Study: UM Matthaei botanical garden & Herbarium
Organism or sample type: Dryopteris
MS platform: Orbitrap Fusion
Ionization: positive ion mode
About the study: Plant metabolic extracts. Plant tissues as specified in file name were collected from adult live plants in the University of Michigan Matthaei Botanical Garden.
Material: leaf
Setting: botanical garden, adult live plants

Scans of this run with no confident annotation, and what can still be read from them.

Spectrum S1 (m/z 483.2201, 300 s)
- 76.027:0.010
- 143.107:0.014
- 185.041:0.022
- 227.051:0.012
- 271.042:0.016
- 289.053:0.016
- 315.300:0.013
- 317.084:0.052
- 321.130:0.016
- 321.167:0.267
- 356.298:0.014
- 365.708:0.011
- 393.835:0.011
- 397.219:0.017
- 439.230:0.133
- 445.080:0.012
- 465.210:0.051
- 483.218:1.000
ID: Ion C22H36NaO10+, likely [M+Na]+ of C22H36O10; structure open. A better scan would help confirm this. Confidence 0.87.
Peaks:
  m/z 483.218 precursor
  m/z 465.210 C22H34NaO9+
  m/z 439.230 C21H36NaO8+
  m/z 397.219 C19H34NaO7+
  m/z 321.167 C16H26NaO5+
  m/z 321.130 C15H22NaO6+
  m/z 317.084 C11H18NaO9+
  m/z 289.053 C9H14NaO9+
  m/z 271.042 C9H12NaO8+
  m/z 185.041 C6H10NaO5+
  m/z 143.107 C8H15O2+

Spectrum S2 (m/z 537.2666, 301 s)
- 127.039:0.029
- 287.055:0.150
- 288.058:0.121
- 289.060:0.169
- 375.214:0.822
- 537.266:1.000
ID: Ion C26H42NaO10+, likely [M+Na]+ of C26H42O10; structure open. A better scan would help confirm this. Confidence 0.83.
Peaks:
  m/z 537.266 precursor
  m/z 375.214 C20H32NaO5+
  m/z 287.055 C15H11O6+

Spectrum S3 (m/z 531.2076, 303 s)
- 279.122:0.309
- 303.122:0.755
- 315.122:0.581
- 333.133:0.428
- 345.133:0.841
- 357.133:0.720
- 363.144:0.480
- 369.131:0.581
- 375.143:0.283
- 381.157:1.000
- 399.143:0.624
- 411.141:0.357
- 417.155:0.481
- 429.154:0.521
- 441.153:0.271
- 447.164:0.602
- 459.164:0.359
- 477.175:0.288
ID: Best ion formula, uncertain: C24H35O13+. Another ion of the same compound would help confirm this. Confidence 0.65.
Peaks:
  m/z 477.175 C24H29O10+
  m/z 459.164 C24H27O9+
  m/z 447.164 C23H27O9+
  m/z 441.153 C24H25O8+
  m/z 429.154 C23H25O8+
  m/z 417.155 C22H25O8+
  m/z 399.143 C22H23O7+
  m/z 363.144 C19H23O7+
  m/z 333.133 C18H21O6+
  m/z 303.122 C17H19O5+
  m/z 279.122 C15H19O5+
